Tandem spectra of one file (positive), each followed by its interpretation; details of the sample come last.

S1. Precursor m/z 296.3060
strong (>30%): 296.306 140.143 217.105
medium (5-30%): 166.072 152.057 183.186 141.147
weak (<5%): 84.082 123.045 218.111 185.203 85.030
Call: Tentative composition C18H38N3+. Estimated probability 0.51. Observed at 0.6 min.
Assigned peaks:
140.143 C9H18N+ (loss of C9H20N2)
183.186 C11H23N2+ (loss of C7H15N)
296.306 precursor

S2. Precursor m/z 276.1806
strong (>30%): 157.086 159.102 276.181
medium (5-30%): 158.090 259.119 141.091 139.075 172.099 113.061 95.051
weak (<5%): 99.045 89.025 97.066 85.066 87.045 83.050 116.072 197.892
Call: Tentative composition C13H26NO5+. Estimated probability 0.65. Observed at 0.6 min.
Assigned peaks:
97.066 C6H9O+ (loss of C7H17NO4)
139.075 C8H11O2+ (loss of C5H15NO3)
141.091 C8H13O2+ (loss of C5H13NO3)
157.086 C8H13O3+ (loss of C5H13NO2)
159.102 C8H15O3+ (loss of C5H11NO2)
276.181 precursor

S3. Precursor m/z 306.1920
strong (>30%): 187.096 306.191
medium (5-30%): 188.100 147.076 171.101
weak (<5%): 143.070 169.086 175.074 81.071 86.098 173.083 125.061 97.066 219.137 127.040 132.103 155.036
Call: Tentative formulas, best first: C14H28NO6+ (37% of fragment height). Observed at 0.7 min.

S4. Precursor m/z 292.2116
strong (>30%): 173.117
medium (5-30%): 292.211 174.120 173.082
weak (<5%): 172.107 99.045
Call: Tentative formulas, best first: C14H30NO5+ (42% of fragment height). If C14H30NO5+: peaks explained: 173.117 C9H17O3+, 99.045 C5H7O2+. Observed at 0.7 min.

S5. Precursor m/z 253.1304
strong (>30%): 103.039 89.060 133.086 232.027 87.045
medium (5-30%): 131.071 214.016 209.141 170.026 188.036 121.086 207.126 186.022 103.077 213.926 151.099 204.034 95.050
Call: Neutral losses: CO2 to 209.141, CH2O2 to 207.126. Low-mass fragments fit 131.071 C6H11O3+, 121.086 C5H13O3+, 103.039 C4H7O3+, 89.060 C4H9O2+, 87.045 C4H7O2+. Observed at 1.1 min.

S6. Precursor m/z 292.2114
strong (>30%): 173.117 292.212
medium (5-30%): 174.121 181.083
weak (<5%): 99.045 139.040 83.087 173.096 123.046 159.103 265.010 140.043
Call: Tentative formulas, best first: C14H30NO5+ (31% of fragment height). Observed at 1.1 min.

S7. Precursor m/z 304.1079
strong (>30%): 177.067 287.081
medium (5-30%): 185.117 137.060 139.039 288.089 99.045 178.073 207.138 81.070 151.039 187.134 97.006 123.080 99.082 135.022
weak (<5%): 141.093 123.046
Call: Tentative composition C9H24NO6P2+. Another ion of the same compound would help confirm this. Estimated probability 0.56. Observed at 2.0 min.
Assigned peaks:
81.070 C6H9+
97.006 CH6O3P+
99.045 C5H7O2+
137.060 C8H9O2+ (loss of CH15NO4P2)
139.039 C7H7O3+ (loss of C2H17NO3P2)
151.039 C8H7O3+ (loss of CH17NO3P2)
177.067 C7H14O3P+ (loss of C2H10NO3P)
287.081 C9H21O6P2+ (loss of NH3)

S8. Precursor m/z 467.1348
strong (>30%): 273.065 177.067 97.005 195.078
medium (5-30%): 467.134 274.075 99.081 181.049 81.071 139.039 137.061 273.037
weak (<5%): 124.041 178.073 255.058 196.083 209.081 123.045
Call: Low-mass fragments fit 99.081 C6H11O+, 81.071 C6H9+. Observed at 2.0 min.

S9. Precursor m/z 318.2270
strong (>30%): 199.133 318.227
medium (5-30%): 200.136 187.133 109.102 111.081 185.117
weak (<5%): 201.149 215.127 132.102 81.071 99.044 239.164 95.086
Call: Tentative formulas, best first: C16H32NO5+ (88% of fragment height). If C16H32NO5+: assigned ions: 201.149 C11H21O3+, 199.133 C11H19O3+, 187.133 C10H19O3+, 185.117 C10H17O3+, 111.081 C7H11O+, 109.102 C8H13+. Observed at 2.2 min.

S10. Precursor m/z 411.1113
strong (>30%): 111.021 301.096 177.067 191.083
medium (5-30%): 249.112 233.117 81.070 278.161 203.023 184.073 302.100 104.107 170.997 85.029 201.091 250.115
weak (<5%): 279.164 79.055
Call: Low-mass fragments fit 104.107 C5H14NO+, 85.029 C4H5O2+, 81.070 C6H9+. Observed at 2.3 min.

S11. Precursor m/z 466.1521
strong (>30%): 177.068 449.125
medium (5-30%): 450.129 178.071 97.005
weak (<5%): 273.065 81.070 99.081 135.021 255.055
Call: Tentative composition C15H35NO9P3+. Another ion of the same compound would help confirm this. Estimated probability 0.82. Observed at 2.5 min.
Assigned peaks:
97.005 CH6O3P+
177.068 C7H14O3P+
273.065 C8H19O6P2+ (loss of C7H16NO3P)
449.125 C15H32O9P3+ (loss of NH3)

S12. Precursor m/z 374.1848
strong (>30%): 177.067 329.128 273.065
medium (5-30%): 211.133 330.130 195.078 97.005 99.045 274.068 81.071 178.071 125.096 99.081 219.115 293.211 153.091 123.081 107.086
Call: Neutral losses: C2H7N to 329.128. Low-mass fragments fit 107.086 C8H11+, 99.081 C6H11O+, 99.045 C5H7O2+, 81.071 C6H9+. Observed at 3.1 min.

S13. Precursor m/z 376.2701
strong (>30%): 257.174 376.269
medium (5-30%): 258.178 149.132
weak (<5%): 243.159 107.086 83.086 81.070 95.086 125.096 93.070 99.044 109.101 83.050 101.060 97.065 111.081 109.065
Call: Tentative composition C19H38NO6+. Estimated probability 0.56. Observed at 3.3 min.
Assigned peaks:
149.132 C11H17+
257.174 C14H25O4+ (loss of C5H13NO2)
376.269 precursor

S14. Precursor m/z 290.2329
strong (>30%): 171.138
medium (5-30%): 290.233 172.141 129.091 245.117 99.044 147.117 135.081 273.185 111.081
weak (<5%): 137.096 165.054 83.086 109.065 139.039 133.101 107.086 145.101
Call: Low-mass fragments fit 129.091 C7H13O2+. Tentative formulas, best first: C15H32NO4+ (76% of fragment height). Observed at 3.3 min.

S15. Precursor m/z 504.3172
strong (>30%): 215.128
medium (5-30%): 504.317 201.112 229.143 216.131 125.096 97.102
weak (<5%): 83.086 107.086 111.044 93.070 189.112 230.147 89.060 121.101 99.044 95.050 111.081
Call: Tentative formulas, best first: C25H46NO9+ (89% of fragment height). Top candidate: [M+NH4]+ of C25H42O9. If C25H46NO9+: fragment formulas: 229.143 C12H21O4+, 215.128 C11H19O4+, 201.112 C10H17O4+, 97.102 C7H13+. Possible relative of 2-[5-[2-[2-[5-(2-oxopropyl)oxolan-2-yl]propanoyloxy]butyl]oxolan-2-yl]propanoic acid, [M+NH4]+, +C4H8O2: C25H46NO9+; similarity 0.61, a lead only. Observed at 3.4 min.

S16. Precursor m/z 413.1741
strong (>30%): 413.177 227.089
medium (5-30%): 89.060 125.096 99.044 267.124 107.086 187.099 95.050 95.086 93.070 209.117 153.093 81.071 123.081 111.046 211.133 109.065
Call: Low-mass fragments fit 109.065 C7H9O+, 107.086 C8H11+, 99.044 C5H7O2+, 95.086 C7H11+, 95.050 C6H7O+, 93.070 C7H9+, 89.060 C4H9O2+, 81.071 C6H9+. Observed at 3.5 min.

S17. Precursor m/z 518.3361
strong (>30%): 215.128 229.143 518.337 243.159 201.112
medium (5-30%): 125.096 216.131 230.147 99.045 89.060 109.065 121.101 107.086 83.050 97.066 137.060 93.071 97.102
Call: Low-mass fragments fit 121.101 C9H13+, 109.065 C7H9O+, 107.086 C8H11+, 99.045 C5H7O2+, 97.102 C7H13+, 93.071 C7H9+, 89.060 C4H9O2+, 83.050 C5H7O+. Observed at 3.6 min.

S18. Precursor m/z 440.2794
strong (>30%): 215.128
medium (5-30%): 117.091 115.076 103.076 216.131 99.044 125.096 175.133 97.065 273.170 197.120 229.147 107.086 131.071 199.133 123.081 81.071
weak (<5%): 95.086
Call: Tentative formulas, best first: C27H38NO4+ (90% of fragment height). Top candidate: [M+H]+ of C27H37NO4. If C27H38NO4+: main product ions: 215.128 C11H19O4+, 199.133 C11H19O3+, 175.133 C9H19O3+, 131.071 C6H11O3+, 117.091 C6H13O2+, 115.076 C6H11O2+, 107.086 C8H11+, 103.076 C5H11O2+, 99.044 C5H7O2+, 97.065 C6H9O+, 95.086 C7H11+, 81.071 C6H9+. Observed at 3.7 min.

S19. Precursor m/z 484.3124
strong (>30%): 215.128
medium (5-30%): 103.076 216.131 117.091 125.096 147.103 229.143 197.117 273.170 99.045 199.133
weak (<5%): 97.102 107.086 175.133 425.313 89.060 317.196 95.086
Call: Low-mass fragments fit 117.091 C6H13O2+, 103.076 C5H11O2+, 99.045 C5H7O2+. Observed at 3.7 min.

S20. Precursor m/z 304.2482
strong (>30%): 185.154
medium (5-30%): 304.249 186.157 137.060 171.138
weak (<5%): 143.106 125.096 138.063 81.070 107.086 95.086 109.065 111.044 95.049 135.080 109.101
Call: Likely formula C16H30O4 ([M+NH4]+, ion C16H34NO4+). Estimated probability 0.77. Observed at 3.7 min.
Assigned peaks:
137.060 C8H9O2+ (loss of C8H25NO2)
143.106 C8H15O2+ (loss of C8H19NO2)
171.138 C10H19O2+ (loss of C6H15NO2)
185.154 C11H21O2+ (loss of C5H13NO2)
304.249 precursor

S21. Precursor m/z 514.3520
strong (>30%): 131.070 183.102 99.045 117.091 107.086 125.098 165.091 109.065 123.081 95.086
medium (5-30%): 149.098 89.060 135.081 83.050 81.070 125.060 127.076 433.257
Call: Tentative composition C31H48NO5+. Estimated probability 0.58. Observed at 3.9 min.
Assigned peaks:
81.070 C6H9+
83.050 C5H7O+
95.086 C7H11+
99.045 C5H7O2+
107.086 C8H11+
109.065 C7H9O+
117.091 C6H13O2+
125.060 C7H9O2+
127.076 C7H11O2+
131.070 C6H11O3+
135.081 C9H11O+
165.091 C10H13O2+
183.102 C10H15O3+

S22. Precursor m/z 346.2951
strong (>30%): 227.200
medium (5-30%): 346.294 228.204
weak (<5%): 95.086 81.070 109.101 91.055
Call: Tentative composition C19H40NO4+. This spectrum alone may not be enough to confirm it. Estimated probability 0.66. Observed at 4.7 min.
Assigned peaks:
227.200 C14H27O2+ (loss of C5H13NO2)
346.294 precursor

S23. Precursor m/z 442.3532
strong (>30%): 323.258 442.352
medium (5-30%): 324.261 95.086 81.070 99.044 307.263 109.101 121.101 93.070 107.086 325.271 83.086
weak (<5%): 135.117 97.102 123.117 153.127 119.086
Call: Tentative formulas, best first: C25H48NO5+ (87% of fragment height). If C25H48NO5+: fragments: 323.258 C20H35O3+, 307.263 C20H35O2+, 135.117 C10H15+, 123.117 C9H15+, 121.101 C9H13+, 109.101 C8H13+, 107.086 C8H11+, 99.044 C5H7O2+, 97.102 C7H13+, 95.086 C7H11+, 93.070 C7H9+, 83.086 C6H11+, 81.070 C6H9+. Observed at 4.9 min.

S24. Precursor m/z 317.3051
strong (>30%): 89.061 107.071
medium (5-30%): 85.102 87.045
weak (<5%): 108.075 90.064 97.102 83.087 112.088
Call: Composition C19H41O3+; not identified further. Another ion of the same compound would help confirm this. Estimated probability 0.93. Observed at 6.1 min.
Assigned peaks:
85.102 C6H13+
107.071 C4H11O3+

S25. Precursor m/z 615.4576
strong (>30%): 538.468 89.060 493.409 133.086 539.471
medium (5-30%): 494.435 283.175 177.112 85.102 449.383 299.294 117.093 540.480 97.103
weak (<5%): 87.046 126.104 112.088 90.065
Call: Low-mass fragments fit 133.086 C6H13O3+, 89.060 C4H9O2+, 85.102 C6H13+. Observed at 6.3 min.

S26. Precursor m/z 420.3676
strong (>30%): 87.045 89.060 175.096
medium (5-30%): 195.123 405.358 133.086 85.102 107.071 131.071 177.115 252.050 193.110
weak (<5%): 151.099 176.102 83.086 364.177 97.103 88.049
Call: Tentative composition C23H50NO5+. Another ion of the same compound would help confirm this. Estimated probability 0.81. Observed at 6.4 min.
Assigned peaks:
83.086 C6H11+
85.102 C6H13+
87.045 C4H7O2+
107.071 C4H11O3+
131.071 C6H11O3+
175.096 C8H15O4+
195.123 C8H19O5+

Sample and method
Listed for the study as a whole: Homo sapiens, environmental samples
Mass spectrometer: Orbitrap (Q-Exactive)
Preparation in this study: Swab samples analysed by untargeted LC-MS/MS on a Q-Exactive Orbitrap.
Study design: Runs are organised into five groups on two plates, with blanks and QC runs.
Run details: material: swab
MassIVE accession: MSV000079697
